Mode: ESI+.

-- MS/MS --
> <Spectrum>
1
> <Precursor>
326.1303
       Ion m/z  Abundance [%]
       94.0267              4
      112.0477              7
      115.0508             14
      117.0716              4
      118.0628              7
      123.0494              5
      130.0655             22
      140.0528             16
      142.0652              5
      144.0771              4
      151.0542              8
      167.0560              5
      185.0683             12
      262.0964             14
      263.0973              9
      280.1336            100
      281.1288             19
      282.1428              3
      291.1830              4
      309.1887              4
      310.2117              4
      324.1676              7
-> Tentative composition C18H17FN3O2+. Observed at 15.3 min.

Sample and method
Sample origin: Bacteria (unidentified marine isolate)
Acquired on: micrOTOF-Q II
Preparation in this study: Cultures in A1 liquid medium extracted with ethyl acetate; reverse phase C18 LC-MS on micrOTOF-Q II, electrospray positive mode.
Medium: A1 liquid medium
Extract: ethyl acetate
Insecticidal activity class: C
Method: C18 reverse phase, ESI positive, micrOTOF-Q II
Material: bacterial culture extract
Project: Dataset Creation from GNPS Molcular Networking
Keywords: Marine, Bacteria
